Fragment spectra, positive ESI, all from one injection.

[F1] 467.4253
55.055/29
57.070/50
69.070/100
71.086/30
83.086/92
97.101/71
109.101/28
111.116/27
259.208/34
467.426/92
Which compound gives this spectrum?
Formula candidates: C30H59OS+ (score 0.38, explains 64%). Low-mass fragments fit 97.101 C7H13+, 83.086 C6H11+, 69.070 C5H9+. Retention time: 25.8 min.

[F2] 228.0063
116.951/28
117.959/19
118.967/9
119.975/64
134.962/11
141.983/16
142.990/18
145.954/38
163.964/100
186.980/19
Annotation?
Likely inorganic or metal-containing ion. Retention time: 25.8 min.

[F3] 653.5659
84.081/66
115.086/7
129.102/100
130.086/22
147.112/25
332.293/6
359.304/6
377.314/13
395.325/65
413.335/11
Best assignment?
Low-mass fragments fit 147.112 C6H15N2O2+, 129.102 C6H13N2O+, 84.081 C5H10N+. Retention time: 25.9 min.

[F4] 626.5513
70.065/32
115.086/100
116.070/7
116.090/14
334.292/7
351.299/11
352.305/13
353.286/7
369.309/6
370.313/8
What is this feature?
Tentatively 5-amino-2-(9-undecanoyloxyhenicosanoylamino)pentanoic acid, CCCCCCCCCCCCC(CCCCCCCC(=O)NC(CCCN)C(=O)O)OC(=O)CCCCCCCCCC or a related isomer (C37H72N2O5, [M+H]+). The selected precursor is its M+1 isotope peak. Retention time: 25.9 min.

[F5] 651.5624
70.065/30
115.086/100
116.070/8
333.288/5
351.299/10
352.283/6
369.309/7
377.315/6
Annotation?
Tentatively CCCCCCCCC=CCCCCCCCCCCCC(=O)OC(CCCCC)CCCCCC(=O)NC(CCCN)C(=O)O or a related isomer (C39H74N2O5, [M+H]+). Retention time: 25.9 min.

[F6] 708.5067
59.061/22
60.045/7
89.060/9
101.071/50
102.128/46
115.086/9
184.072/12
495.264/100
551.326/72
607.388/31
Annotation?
Formula candidates: C46H66N3O3+ (score 0.10, explains 66%). Low-mass fragments fit 115.086 C5H11N2O+, 102.128 C6H16N+, 101.071 C4H9N2O+. Retention time: 25.9 min.

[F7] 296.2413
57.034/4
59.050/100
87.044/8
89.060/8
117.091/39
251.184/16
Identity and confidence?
C14H34NO5+; most likely C14H30O5 as [M+NH4]+. No structure assigned. Retention time: 25.9 min.
Possible structures for C14H30O5 [M+NH4]+ (probability): 0.27 CCOCC(C)OCC(C)OCC(C)OCC(C)O | 0.08 2-[2-[2-(2-ethoxypropoxy)propoxy]propoxy]propan-1-ol, CCOC(C)COC(C)COC(C)COC(C)CO | 0.03 CCOCCCOCCCOCCCOCCCO (in silico) | 0.62 none of these

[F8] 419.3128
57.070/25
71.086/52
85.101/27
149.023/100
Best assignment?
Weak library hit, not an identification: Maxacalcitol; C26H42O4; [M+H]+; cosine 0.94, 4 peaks. Formula candidates: C26H43O4+ (score 0.86, explains 57%). The first would be C26H42O4 as [M+H]+. Low-mass fragments fit 149.023 C8H5O3+, 85.101 C6H13+, 71.086 C5H11+. Retention time: 25.9 min.

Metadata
Sample origin: Polaribacter porphyrae
Mass spectrometer: Q Exactive Plus
Preparation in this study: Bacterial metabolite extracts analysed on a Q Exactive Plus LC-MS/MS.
Material: bacterial metabolite extract
Setting: Wadden Sea isolate
Data set: microbeMASST submission MPI Bremen
